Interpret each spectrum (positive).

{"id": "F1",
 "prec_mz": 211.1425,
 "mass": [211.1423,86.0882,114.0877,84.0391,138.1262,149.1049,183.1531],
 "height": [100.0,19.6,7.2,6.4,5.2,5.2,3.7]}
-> Tentative composition C11H19N2O2+. A better scan would help confirm this. tR 11.8 min.

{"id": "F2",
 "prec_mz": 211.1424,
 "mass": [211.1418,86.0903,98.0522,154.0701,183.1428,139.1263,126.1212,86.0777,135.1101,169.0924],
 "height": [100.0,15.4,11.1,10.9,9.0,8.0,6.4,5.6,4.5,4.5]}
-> Tentative composition C11H19N2O2+. A better scan would help confirm this. tR 11.9 min.

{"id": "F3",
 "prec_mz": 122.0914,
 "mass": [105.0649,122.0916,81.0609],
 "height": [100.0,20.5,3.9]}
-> C3H12N3O2+; most likely C3H11N3O2 as [M+H]+. No structure assigned. A better scan would help confirm this. Estimated probability 0.76. tR 11.9 min.
Assigned peaks: 122.0916: C3H12N3O2+ precursor | 105.0649: C3H9N2O2+ (NH3 lost)

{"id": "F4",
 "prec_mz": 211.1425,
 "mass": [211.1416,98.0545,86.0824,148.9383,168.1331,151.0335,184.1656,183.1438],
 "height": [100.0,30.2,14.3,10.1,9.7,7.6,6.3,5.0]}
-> Ion formula C11H19N2O2+; adduct and structure open. A better scan would help confirm this. tR 11.9 min.

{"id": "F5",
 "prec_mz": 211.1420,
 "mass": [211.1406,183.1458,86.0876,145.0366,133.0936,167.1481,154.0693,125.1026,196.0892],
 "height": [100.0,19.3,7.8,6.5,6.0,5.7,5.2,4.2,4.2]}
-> Losses from the precursor: CO to 183.1458, C6H6 to 133.0936. No formula scored well. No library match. tR 11.9 min.

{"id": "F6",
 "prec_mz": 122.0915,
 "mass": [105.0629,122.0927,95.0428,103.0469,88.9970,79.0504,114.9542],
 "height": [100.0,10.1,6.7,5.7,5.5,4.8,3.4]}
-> Tentative composition C3H12N3O2+. A better scan would help confirm this. tR 11.9 min.

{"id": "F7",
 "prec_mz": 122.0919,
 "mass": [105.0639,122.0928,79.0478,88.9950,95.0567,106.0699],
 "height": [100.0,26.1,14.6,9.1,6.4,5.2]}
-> Tentative composition C3H12N3O2+. A better scan would help confirm this. tR 12.0 min.

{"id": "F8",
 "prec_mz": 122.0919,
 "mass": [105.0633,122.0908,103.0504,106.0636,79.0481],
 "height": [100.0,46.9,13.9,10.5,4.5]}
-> Tentative composition C3H12N3O2+. A better scan would help confirm this. tR 12.0 min.

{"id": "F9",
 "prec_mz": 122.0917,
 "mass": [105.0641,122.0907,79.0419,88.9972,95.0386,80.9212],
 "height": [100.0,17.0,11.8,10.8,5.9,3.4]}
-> Tentative composition C3H12N3O2+. A better scan would help confirm this. tR 12.1 min.

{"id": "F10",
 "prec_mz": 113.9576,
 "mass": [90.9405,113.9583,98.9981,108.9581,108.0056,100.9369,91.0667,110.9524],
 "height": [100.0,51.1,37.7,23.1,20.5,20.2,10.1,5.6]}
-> Likely inorganic or metal-containing ion. Estimated probability 0.80. tR 12.2 min.

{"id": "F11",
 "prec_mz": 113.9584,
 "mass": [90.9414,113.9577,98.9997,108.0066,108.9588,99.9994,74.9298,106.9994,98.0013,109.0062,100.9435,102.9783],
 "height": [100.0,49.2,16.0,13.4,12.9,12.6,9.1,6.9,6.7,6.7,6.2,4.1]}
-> Likely inorganic or metal-containing ion. Estimated probability 0.80. tR 12.2 min.

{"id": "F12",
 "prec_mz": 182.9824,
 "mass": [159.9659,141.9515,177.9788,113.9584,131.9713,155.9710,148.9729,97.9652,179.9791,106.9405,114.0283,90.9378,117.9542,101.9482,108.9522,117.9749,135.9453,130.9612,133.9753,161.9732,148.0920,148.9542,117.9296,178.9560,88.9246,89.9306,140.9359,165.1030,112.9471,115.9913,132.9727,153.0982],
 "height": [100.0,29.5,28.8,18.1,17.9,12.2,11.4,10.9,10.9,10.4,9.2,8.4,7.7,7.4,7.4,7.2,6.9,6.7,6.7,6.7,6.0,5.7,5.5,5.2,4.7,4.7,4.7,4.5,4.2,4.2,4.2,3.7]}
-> Likely inorganic or metal-containing ion. Estimated probability 0.80. tR 12.2 min.

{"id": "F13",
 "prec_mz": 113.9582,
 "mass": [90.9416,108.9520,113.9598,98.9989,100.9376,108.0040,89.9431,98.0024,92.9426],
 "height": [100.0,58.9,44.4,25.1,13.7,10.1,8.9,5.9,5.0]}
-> Likely inorganic or metal-containing ion. A better scan would help confirm this. Estimated probability 0.67. tR 12.2 min.

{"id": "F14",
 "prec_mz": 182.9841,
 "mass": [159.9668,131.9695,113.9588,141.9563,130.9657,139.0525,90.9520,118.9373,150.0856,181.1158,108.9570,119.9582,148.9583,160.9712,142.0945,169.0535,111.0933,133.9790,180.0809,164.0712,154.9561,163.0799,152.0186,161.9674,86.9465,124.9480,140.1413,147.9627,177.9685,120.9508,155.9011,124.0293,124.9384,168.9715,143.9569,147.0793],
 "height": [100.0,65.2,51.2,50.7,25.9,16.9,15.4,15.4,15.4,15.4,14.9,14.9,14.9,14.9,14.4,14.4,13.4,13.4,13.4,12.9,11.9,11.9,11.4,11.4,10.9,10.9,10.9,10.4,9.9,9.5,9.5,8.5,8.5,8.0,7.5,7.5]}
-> Likely inorganic or metal-containing ion. A better scan would help confirm this. Estimated probability 0.78. tR 12.2 min.

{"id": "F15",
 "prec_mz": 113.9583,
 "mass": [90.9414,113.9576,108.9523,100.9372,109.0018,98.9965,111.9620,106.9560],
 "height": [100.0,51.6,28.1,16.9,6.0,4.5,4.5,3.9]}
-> Likely inorganic or metal-containing ion. A better scan would help confirm this. Estimated probability 0.75. tR 12.3 min.

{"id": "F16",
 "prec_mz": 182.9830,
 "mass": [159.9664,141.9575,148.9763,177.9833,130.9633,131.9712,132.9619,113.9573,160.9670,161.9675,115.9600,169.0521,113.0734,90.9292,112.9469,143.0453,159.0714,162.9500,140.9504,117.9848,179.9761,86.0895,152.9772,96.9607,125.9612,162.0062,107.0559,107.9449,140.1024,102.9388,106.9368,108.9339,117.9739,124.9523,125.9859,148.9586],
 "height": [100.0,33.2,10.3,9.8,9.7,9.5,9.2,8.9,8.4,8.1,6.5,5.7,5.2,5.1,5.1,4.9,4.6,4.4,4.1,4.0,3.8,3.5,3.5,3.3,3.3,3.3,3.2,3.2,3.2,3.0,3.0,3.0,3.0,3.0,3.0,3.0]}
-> Likely inorganic or metal-containing ion. A better scan would help confirm this. Estimated probability 0.78. tR 12.3 min.

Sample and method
Species named by the depositors: Homo sapiens
Acquired on: maXis
Method: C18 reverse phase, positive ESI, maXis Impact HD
Material: culture supernatant
Setting: aerobic
Medium: tryptic soy broth
Strain: Staphylococcus epidermidis NIHLM070
Extract: SPE, 100% methanol elution
Dataset: HMP cultures full set
